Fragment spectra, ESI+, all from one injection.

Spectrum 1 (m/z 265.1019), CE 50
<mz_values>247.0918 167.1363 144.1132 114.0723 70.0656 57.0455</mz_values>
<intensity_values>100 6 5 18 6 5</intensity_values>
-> Neutral losses: H2O to 247.0918. Candidate ion formulas, none certain: C11H22O3PS+, score 0.09. RT 582 s.

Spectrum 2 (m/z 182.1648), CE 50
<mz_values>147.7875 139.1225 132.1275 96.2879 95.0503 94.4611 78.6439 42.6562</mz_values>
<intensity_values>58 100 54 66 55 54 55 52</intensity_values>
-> C10H20N3+; most likely C10H19N3 as [M+H]+. No structure assigned. Much of the strong signal is not assigned to this ion. RT 582 s.

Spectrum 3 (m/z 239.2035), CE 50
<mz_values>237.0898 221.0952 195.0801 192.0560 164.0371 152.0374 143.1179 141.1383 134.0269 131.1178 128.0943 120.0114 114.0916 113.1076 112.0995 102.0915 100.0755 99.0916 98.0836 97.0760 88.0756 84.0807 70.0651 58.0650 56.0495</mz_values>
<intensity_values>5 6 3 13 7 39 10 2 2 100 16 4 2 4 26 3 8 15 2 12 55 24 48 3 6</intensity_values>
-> Unknown. The spectrum may be mixed. RT 582 s.

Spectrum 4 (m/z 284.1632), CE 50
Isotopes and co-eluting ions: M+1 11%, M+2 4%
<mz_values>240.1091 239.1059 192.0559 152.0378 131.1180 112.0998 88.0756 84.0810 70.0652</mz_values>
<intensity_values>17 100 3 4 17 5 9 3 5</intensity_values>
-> Neutral losses: C2H7N to 239.1059. Candidate ion formulas, none certain: C10H26N3O4S+, score 0.74; C18H22NO2+, score 0.26. If right, neutral C10H25N3O4S, [M+H]+. If C10H26N3O4S+: peaks explained: 239.1059 C8H19N2O4S+, 131.1180 C6H15N2O+, 88.0756 C4H10NO+, 70.0652 C4H8N+. RT 583 s.

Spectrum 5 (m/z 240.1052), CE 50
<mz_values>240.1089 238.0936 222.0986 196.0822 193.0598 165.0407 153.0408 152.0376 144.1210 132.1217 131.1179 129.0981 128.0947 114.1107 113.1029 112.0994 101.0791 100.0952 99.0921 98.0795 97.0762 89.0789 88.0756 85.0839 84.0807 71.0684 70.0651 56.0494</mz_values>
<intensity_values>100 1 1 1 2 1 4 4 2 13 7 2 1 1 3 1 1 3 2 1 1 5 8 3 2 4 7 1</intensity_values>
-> Fragments with one fitting formula: 88.0756 C4H10NO+, 84.0807 C5H10N+, 70.0651 C4H8N+, 56.0494 C3H6N+. The spectrum may be mixed. RT 583 s.

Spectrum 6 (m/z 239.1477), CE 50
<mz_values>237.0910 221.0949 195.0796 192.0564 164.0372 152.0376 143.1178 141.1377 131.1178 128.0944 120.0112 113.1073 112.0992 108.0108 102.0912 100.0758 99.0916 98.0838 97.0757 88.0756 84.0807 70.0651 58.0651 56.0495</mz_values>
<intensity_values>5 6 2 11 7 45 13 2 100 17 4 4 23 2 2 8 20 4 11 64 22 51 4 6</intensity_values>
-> Fragments with one fitting formula: 143.1178 C7H15N2O+, 131.1178 C6H15N2O+, 100.0758 C5H10NO+, 99.0916 C5H11N2+, 97.0757 C5H9N2+, 88.0756 C4H10NO+, 84.0807 C5H10N+, 70.0651 C4H8N+, 56.0495 C3H6N+. The spectrum may be mixed. RT 583 s.

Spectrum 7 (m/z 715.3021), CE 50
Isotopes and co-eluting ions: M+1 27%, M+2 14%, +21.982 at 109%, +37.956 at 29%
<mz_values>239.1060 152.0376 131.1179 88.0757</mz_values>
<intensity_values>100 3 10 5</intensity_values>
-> Fragments with one fitting formula: 131.1179 C6H15N2O+, 88.0757 C4H10NO+. RT 584 s.

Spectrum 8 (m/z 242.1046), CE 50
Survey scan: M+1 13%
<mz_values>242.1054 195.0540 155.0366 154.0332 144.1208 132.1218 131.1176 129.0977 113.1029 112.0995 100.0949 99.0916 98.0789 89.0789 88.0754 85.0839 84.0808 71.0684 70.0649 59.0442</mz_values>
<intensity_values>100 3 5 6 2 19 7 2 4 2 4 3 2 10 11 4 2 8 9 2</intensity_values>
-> Fragments with one fitting formula: 99.0916 C5H11N2+, 88.0754 C4H10NO+, 84.0808 C5H10N+, 70.0649 C4H8N+. RT 584 s.

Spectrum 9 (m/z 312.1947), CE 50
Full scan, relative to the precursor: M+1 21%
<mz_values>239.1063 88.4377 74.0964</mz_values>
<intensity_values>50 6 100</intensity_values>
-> Best ion formula, uncertain: C20H26NO2+. This scan alone may not settle the call. RT 584 s.
Ranked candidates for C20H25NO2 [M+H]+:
- 4-(diethylamino)-2,2-diphenylbutanoic acid, CCN(CC)CCC(C(=O)O)(c1ccccc1)c1ccccc1: 0.12
- other: 0.88
Fragment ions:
- m/z 239.1063 C16H15O2+ loss of C4H11N
- m/z 74.0964 C4H12N+

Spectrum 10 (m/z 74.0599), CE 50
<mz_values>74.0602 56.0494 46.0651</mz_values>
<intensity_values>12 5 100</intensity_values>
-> Tentatively Dimethylformamide, CN(C)C=O (C3H7NO, [M+H]+). The spectrum may be mixed. RT 584 s.
Ranked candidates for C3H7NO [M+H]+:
- Dimethylformamide, CN(C)C=O: 0.53
- N-Methylacetamide, CNC(C)=O: 0.13
- Aminoacetone, CC(=O)CN: 0.04
- Propanamide, CCC(N)=O: 0.03
- other: 0.27
Fragment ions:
- m/z 74.0602 C3H8NO+ (precursor)
- m/z 56.0494 C3H6N+ loss of H2O
- m/z 46.0651 C2H8N+ loss of CO

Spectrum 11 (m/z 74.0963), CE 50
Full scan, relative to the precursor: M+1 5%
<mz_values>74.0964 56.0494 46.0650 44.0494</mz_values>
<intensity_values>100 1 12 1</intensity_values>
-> Composition C4H12N+; not identified further. Class: Organonitrogen compounds. May be an in-source fragment. RT 585 s.
Fragment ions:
- m/z 74.0964 C4H12N+ (precursor)
- m/z 46.0650 C2H8N+ loss of C2H4
- m/z 44.0494 C2H6N+ loss of C2H6

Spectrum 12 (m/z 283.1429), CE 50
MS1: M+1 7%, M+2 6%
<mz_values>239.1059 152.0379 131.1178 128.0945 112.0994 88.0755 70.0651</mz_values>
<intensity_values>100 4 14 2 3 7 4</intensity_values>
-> Fragments with one fitting formula: 131.1178 C6H15N2O+, 88.0755 C4H10NO+. Candidate ion formulas, none certain: C17H19N2O2+, score 0.44. RT 585 s.

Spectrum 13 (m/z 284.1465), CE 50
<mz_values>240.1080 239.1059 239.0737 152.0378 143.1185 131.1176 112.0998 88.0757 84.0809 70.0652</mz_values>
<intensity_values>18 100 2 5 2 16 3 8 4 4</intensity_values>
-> Fragments with one fitting formula: 131.1176 C6H15N2O+, 88.0757 C4H10NO+. The spectrum may be mixed. RT 585 s.

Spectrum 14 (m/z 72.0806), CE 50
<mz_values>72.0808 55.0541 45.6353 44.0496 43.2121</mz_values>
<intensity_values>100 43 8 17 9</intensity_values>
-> C4H10N+; most likely C4H9N as [M+H]+. No structure assigned. RT 585 s.
Ranked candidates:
- Pyrrolidine, C1CCNC1 as [M+H]+: 0.22
- 1-aminobutan-2-ol, CCC(O)CN as [M+H-H2O]+: 0.03
- other: 0.75
Fragment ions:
- m/z 72.0808 C4H10N+ (precursor)
- m/z 55.0541 C4H7+ loss of NH3
- m/z 44.0496 C2H6N+ loss of C2H4

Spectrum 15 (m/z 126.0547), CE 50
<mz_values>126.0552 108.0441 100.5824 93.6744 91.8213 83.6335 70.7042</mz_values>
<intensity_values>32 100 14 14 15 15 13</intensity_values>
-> Composition C6H8NO2+; not identified further. This scan alone may not settle the call. RT 585 s.
Fragment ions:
- m/z 126.0552 C6H8NO2+ (precursor)
- m/z 108.0441 C6H6NO+ loss of H2O

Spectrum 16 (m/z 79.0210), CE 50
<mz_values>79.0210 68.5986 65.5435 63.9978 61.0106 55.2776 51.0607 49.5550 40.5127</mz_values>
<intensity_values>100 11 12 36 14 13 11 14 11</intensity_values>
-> C2H7OS+; most likely C2H6OS as [M+H]+. No structure assigned. The spectrum may be mixed. RT 585 s.

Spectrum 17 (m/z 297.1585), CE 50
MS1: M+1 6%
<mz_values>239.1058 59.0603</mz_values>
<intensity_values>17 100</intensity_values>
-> Best ion formula, uncertain: C18H21N2O2+. This scan alone may not settle the call. RT 586 s.
Fragment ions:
- m/z 239.1058 C16H15O2+ loss of C2H6N2
- m/z 59.0603 C2H7N2+

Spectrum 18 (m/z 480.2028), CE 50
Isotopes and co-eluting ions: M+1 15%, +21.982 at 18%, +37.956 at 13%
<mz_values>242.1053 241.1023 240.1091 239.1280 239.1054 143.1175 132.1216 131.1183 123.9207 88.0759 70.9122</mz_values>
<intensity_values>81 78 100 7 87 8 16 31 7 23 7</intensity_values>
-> Fragments with one fitting formula: 143.1175 C7H15N2O+, 88.0759 C4H10NO+. RT 586 s.

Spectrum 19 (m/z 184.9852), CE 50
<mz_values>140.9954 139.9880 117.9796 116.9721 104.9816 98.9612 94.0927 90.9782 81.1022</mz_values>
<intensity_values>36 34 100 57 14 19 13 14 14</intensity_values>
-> Likely inorganic or metal-containing ion. RT 586 s.

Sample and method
Organism: Homo sapiens (uninfected)
MS platform: Thermo Orbitrap Exploris 240
Sample metadata: material: red blood cells; treatment: vehicle (DMSO); time: 12 h; health: uninfected; chromatography: HILIC; Atlantis Premier BEH Z-HILIC (100 x 2.1mm, 1.7um)
Data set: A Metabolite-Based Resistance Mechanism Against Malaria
